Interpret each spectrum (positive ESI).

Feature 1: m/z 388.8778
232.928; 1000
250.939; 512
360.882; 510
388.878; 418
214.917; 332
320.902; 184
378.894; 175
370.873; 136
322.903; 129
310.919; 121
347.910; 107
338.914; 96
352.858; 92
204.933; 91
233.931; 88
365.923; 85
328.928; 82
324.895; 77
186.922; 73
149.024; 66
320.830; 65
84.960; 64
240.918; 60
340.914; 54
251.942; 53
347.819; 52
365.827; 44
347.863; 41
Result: Likely inorganic or metal-containing ion. tR 0.7 min.

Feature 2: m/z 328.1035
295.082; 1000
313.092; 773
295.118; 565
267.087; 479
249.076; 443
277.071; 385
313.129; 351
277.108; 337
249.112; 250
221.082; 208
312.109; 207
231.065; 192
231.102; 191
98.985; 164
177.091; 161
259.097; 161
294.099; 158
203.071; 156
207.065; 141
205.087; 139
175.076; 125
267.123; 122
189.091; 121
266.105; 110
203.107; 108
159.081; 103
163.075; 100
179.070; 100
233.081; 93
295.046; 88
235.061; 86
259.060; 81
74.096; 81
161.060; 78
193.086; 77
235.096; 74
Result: The ion is C14H18NO8+. Another ion of the same compound would help confirm this. tR 2.7 min.

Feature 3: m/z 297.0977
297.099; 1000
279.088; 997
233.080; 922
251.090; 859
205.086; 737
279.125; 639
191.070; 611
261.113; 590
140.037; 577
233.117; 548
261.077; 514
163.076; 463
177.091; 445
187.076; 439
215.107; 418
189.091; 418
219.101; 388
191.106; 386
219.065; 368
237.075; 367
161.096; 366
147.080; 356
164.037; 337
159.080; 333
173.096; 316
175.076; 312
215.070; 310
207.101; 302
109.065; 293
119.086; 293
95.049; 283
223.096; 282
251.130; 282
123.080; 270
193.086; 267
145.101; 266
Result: Mass differences fit H2O to 279.088, 2 H2O to 261.077, C2H2O3 to 223.096. Fragments with one fitting formula: 145.101 C11H13+, 119.086 C9H11+, 109.065 C7H9O+, 95.049 C6H7O+. tR 3.1 min.

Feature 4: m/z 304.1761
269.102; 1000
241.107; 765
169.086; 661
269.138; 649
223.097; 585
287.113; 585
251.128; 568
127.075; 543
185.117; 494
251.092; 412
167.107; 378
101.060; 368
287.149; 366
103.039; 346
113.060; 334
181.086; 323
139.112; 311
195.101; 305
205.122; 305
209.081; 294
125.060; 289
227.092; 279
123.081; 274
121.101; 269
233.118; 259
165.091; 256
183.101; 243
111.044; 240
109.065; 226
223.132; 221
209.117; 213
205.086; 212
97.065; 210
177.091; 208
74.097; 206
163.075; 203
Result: The ion is C14H26NO6+. tR 3.6 min.
Peak assignments: m/z 97.065 C6H9O+; m/z 101.060 C5H9O2+; m/z 103.039 C4H7O3+; m/z 109.065 C7H9O+; m/z 111.044 C6H7O2+; m/z 113.060 C6H9O2+; m/z 121.101 C9H13+; m/z 123.081 C8H11O+; m/z 125.060 C7H9O2+; m/z 127.075 C7H11O2+; m/z 139.112 C9H15O+; m/z 163.075 C10H11O2+; m/z 165.091 C10H13O2+; m/z 167.107 C10H15O2+; m/z 169.086 C9H13O3+; m/z 177.091 C11H13O2+; m/z 183.101 C10H15O3+; m/z 185.117 C10H17O3+; m/z 195.101 C11H15O3+; m/z 205.086 C12H13O3+ (loss of C2H13NO3); m/z 205.122 C13H17O2+ (loss of CH9NO4); m/z 209.081 C11H13O4+ (loss of C3H13NO2); m/z 209.117 C12H17O3+ (loss of C2H9NO3); m/z 223.097 C12H15O4+ (loss of C2H11NO2); m/z 223.132 C13H19O3+ (loss of CH7NO3); m/z 227.092 C11H15O5+ (loss of C3H11NO); m/z 233.118 C14H17O3+ (loss of H9NO3); m/z 241.107 C12H17O5+ (loss of C2H9NO); m/z 251.128 C14H19O4+ (loss of 2 H2O + NH3); m/z 269.138 C14H21O5+ (loss of H2O + NH3); m/z 287.149 C14H23O6+ (loss of NH3)

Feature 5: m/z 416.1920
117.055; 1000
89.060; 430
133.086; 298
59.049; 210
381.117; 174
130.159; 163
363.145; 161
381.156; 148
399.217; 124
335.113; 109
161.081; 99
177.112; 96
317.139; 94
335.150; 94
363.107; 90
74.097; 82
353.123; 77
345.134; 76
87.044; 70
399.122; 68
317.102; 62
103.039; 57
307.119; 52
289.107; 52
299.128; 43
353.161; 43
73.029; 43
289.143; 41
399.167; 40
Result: Best ion formula, uncertain: C19H30NO9+. tR 3.6 min.
Peak assignments: m/z 59.049 C3H7O+; m/z 73.029 C3H5O2+; m/z 87.044 C4H7O2+; m/z 89.060 C4H9O2+; m/z 103.039 C4H7O3+; m/z 117.055 C5H9O3+; m/z 133.086 C6H13O3+; m/z 161.081 C7H13O4+; m/z 177.112 C8H17O4+; m/z 289.107 C16H17O5+; m/z 289.143 C17H21O4+; m/z 299.128 C18H19O4+; m/z 307.119 C16H19O6+; m/z 317.102 C17H17O6+ (loss of C2H13NO3); m/z 317.139 C18H21O5+ (loss of CH9NO4); m/z 335.113 C17H19O7+ (loss of C2H11NO2); m/z 335.150 C18H23O6+ (loss of CH7NO3); m/z 345.134 C19H21O6+ (loss of H9NO3); m/z 353.123 C17H21O8+ (loss of C2H9NO); m/z 353.161 C18H25O7+ (loss of CH5NO2); m/z 363.145 C19H23O7+ (loss of 2 H2O + NH3); m/z 381.156 C19H25O8+ (loss of H2O + NH3); m/z 399.167 C19H27O9+ (loss of NH3)
Chance of each structure for C19H26O9 [M+NH4]+: COC(=O)COCCOCCOCCOCCOC(=O)C(=O)c1ccccc1: 31%; not listed: 69%

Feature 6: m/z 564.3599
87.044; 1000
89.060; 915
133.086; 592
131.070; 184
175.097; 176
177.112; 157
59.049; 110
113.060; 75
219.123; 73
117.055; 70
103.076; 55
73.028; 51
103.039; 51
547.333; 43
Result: [M+NH4]+ of C24H50O13, probably dodecaethylene glycol, OCCOCCOCCOCCOCCOCCOCCOCCOCCOCCOCCOCCO. Class: Organooxygen compounds. tR 3.9 min.
Peak assignments: m/z 59.049 C3H7O+; m/z 73.028 C3H5O2+; m/z 87.044 C4H7O2+; m/z 89.060 C4H9O2+ from *CCOCCO; m/z 103.039 C4H7O3+; m/z 103.076 C5H11O2+; m/z 113.060 C6H9O2+; m/z 117.055 C5H9O3+; m/z 131.070 C6H11O3+; m/z 133.086 C6H13O3+ from *CCOCCOCCO; m/z 175.097 C8H15O4+; m/z 177.112 C8H17O4+ from *CCOCCOCCOCCO; m/z 219.123 C10H19O5+; m/z 547.333 C24H51O13+ (loss of NH3)
Chance of each structure for C24H50O13 [M+NH4]+: dodecaethylene glycol, OCCOCCOCCOCCOCCOCCOCCOCCOCCOCCOCCOCCO: 83%; not listed: 17%

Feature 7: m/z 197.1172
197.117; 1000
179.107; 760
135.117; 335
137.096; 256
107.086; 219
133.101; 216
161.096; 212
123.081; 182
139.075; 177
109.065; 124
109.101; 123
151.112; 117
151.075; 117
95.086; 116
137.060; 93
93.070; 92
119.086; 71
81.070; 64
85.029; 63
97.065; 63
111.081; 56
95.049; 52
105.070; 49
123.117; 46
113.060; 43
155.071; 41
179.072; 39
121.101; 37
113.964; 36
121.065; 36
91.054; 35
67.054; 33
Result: [M+H]+ of C11H16O3, probably Loliolide, CC1(C)CC(O)CC2(C)OC(=O)C=C12. Class: Benzofurans. tR 4.1 min.
Peak assignments: m/z 67.054 C5H7+; m/z 81.070 C6H9+; m/z 85.029 C4H5O2+; m/z 91.054 C7H7+; m/z 93.070 C7H9+; m/z 95.049 C6H7O+; m/z 95.086 C7H11+; m/z 97.065 C6H9O+; m/z 105.070 C8H9+ (loss of C3H8O3); m/z 107.086 C8H11+ (loss of C3H6O3); m/z 109.065 C7H9O+ (loss of C4H8O2); m/z 109.101 C8H13+ (loss of C3H4O3); m/z 111.081 C7H11O+ (loss of C4H6O2); m/z 113.060 C6H9O2+ (loss of C5H8O); m/z 119.086 C9H11+ (loss of C2H6O3); m/z 121.065 C8H9O+ (loss of C3H8O2); m/z 121.101 C9H13+ (loss of C2H4O3); m/z 123.081 C8H11O+ (loss of C3H6O2); m/z 123.117 C9H15+ (loss of C2H2O3); m/z 133.101 C10H13+ (loss of CH2O2 + H2O); m/z 135.117 C10H15+ (loss of CH2O3); m/z 137.060 C8H9O2+ (loss of C3H8O); m/z 137.096 C9H13O+ (loss of C2H4O2); m/z 139.075 C8H11O2+ (loss of C3H6O); m/z 151.075 C9H11O2+ (loss of C2H6O); m/z 151.112 C10H15O+ (loss of CH2O2); m/z 155.071 C8H11O3+ (loss of C3H6); m/z 161.096 C11H13O+ (loss of 2 H2O); m/z 179.107 C11H15O2+ (loss of H2O); m/z 197.117 C11H17O3+ (precursor)
Chance of each structure for C11H16O3 [M+H]+: Loliolide, CC1(C)CC(O)CC2(C)OC(=O)C=C12: 82%; not listed: 18%

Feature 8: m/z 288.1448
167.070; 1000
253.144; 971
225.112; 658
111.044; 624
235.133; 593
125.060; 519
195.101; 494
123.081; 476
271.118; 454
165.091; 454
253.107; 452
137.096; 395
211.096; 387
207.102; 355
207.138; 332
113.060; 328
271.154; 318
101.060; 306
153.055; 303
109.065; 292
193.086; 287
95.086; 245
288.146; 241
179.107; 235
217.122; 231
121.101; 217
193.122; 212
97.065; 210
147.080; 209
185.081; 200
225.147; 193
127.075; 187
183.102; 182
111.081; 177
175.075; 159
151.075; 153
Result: Mass differences fit NH3 to 271.118, H2O + NH3 to 253.107. Fragments with one fitting formula: 127.075 C7H11O2+, 125.060 C7H9O2+, 123.081 C8H11O+, 121.101 C9H13+, 113.060 C6H9O2+, 111.081 C7H11O+, 111.044 C6H7O2+, 109.065 C7H9O+, 101.060 C5H9O2+, 97.065 C6H9O+, 95.086 C7H11+. tR 4.3 min.

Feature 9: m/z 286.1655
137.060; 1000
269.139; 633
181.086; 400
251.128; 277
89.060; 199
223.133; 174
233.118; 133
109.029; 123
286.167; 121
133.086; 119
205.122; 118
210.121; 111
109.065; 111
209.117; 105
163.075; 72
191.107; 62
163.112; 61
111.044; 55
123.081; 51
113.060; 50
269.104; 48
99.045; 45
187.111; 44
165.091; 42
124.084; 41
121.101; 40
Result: Tentatively benzo-15-crown-5, c1ccc2c(c1)OCCOCCOCCOCCO2 (C14H20O5, [M+NH4]+). tR 4.6 min.
Peak assignments: m/z 89.060 C4H9O2+; m/z 99.045 C5H7O2+; m/z 109.029 C6H5O2+; m/z 109.065 C7H9O+; m/z 111.044 C6H7O2+; m/z 113.060 C6H9O2+; m/z 121.101 C9H13+; m/z 123.081 C8H11O+; m/z 133.086 C6H13O3+; m/z 137.060 C8H9O2+; m/z 163.112 C11H15O+; m/z 165.091 C10H13O2+; m/z 181.086 C10H13O3+; m/z 187.111 C13H15O+ (loss of CH9NO4); m/z 191.107 C12H15O2+ (loss of C2H9NO3); m/z 205.122 C13H17O2+ (loss of CH7NO3); m/z 209.117 C12H17O3+ (loss of C2H7NO2); m/z 223.133 C13H19O3+ (loss of CH5NO2); m/z 233.118 C14H17O3+ (loss of 2 H2O + NH3); m/z 251.128 C14H19O4+ (loss of H2O + NH3); m/z 269.139 C14H21O5+ (loss of NH3); m/z 286.167 C14H24NO5+ (precursor)
Chance of each structure for C14H20O5 [M+NH4]+: benzo-15-crown-5, c1ccc2c(c1)OCCOCCOCCOCCO2: 62%; c1cc2ccc1OCCOCCOCCOCCO2: 5%; not listed: 33%

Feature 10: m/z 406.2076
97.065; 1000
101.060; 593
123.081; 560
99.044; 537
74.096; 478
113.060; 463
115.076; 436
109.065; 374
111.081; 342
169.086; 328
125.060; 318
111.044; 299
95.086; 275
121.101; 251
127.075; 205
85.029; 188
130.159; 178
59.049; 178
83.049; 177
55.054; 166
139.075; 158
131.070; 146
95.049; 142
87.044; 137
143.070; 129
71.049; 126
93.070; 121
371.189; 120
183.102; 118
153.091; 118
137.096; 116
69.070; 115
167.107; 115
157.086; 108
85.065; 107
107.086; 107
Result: Best ion formula, uncertain: C18H32NO9+. Another ion of the same compound would help confirm this. tR 4.8 min.
Peak assignments: m/z 55.054 C4H7+; m/z 59.049 C3H7O+; m/z 69.070 C5H9+; m/z 71.049 C4H7O+; m/z 74.096 C4H12N+; m/z 83.049 C5H7O+; m/z 85.029 C4H5O2+; m/z 85.065 C5H9O+; m/z 87.044 C4H7O2+; m/z 93.070 C7H9+; m/z 95.049 C6H7O+; m/z 95.086 C7H11+; m/z 97.065 C6H9O+; m/z 99.044 C5H7O2+; m/z 101.060 C5H9O2+; m/z 107.086 C8H11+; m/z 109.065 C7H9O+; m/z 111.044 C6H7O2+; m/z 111.081 C7H11O+; m/z 113.060 C6H9O2+; m/z 115.076 C6H11O2+; m/z 121.101 C9H13+; m/z 123.081 C8H11O+; m/z 125.060 C7H9O2+; m/z 127.075 C7H11O2+; m/z 130.159 C8H20N+; m/z 131.070 C6H11O3+; m/z 137.096 C9H13O+; m/z 139.075 C8H11O2+; m/z 143.070 C7H11O3+; m/z 153.091 C9H13O2+; m/z 157.086 C8H13O3+; m/z 167.107 C10H15O2+; m/z 169.086 C9H13O3+; m/z 183.102 C10H15O3+

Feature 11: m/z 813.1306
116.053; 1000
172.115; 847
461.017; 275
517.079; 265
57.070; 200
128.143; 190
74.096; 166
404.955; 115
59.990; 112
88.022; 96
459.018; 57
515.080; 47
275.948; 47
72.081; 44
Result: Fragments with one fitting formula: 128.143 C8H18N+, 74.096 C4H12N+, 57.070 C4H9+. tR 9.1 min.

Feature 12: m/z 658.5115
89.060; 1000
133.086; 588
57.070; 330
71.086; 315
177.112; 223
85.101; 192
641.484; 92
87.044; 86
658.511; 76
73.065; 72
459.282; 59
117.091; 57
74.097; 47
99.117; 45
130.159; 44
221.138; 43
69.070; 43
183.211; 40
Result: [M+NH4]+ of C33H68O11; a weak lead is C13-Alcohol-10-ethoxylate, CCCCCCCCCCCCCOCCOCCOCCOCCOCCOCCOCCOCCOCCOCCO or something close to it. Class: Organooxygen compounds. tR 11.6 min.
Peak assignments: m/z 57.070 C4H9+; m/z 69.070 C5H9+; m/z 71.086 C5H11+; m/z 73.065 C4H9O+; m/z 85.101 C6H13+; m/z 87.044 C4H7O2+; m/z 89.060 C4H9O2+; m/z 99.117 C7H15+; m/z 117.091 C6H13O2+; m/z 133.086 C6H13O3+; m/z 177.112 C8H17O4+; m/z 183.211 C13H27+; m/z 221.138 C10H21O5+; m/z 459.282 C20H43O11+; m/z 641.484 C33H69O11+ (loss of NH3); m/z 658.511 C33H72NO11+ (precursor)
Chance of each structure for C33H68O11 [M+NH4]+: C13-Alcohol-10-ethoxylate, CCCCCCCCCCCCCOCCOCCOCCOCCOCCOCCOCCOCCOCCOCCO: 38%; CC(C)CCCCCCCCCCOCCOCCOCCOCCOCCOCCOCCOCCOCCOCCO: 4%; not listed: 58%

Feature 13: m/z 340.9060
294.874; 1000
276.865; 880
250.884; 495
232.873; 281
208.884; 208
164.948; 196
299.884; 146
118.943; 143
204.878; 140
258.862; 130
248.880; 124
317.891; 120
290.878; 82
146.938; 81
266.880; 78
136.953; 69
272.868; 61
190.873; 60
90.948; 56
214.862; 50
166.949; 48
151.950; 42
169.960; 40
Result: Likely inorganic or metal-containing ion. tR 11.8 min.

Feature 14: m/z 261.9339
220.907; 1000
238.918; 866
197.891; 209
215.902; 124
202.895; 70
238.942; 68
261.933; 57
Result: Likely inorganic or metal-containing ion. tR 12.0 min.

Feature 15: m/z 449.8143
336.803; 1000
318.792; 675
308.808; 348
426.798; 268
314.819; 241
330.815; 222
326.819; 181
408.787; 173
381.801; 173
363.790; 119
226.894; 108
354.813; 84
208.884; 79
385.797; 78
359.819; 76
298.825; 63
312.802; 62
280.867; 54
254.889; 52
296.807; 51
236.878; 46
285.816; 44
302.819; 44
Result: Likely inorganic or metal-containing ion. tR 12.1 min.

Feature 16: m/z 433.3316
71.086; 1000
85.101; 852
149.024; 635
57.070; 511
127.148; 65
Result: C27H45O4+; most likely C27H44O4 as [M+H]+. No structure assigned. Class: Benzene and substituted derivatives. tR 14.7 min.
Peak assignments: m/z 57.070 C4H9+; m/z 71.086 C5H11+; m/z 85.101 C6H13+; m/z 127.148 C9H19+; m/z 149.024 C8H5O3+
Chance of each structure for C27H44O4 [M+H]+: CC(C)CCCCCCCOC(=O)c1ccccc1C(=O)OCCCCCCC(C)C: 14%; 2-O-decyl 1-O-nonyl benzene-1,2-dicarboxylate, CCCCCCCCCCOC(=O)c1ccccc1C(=O)OCCCCCCCCC: 9%; not listed: 77%

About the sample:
Species named by the depositors: Cyanobacteria
Acquired on: Q Exactive
Study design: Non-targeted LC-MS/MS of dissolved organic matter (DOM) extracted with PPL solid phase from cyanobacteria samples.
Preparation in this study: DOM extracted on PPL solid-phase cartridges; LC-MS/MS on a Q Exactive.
Extract: PPL solid phase extraction
Material: dissolved organic matter PPL extract
Dataset: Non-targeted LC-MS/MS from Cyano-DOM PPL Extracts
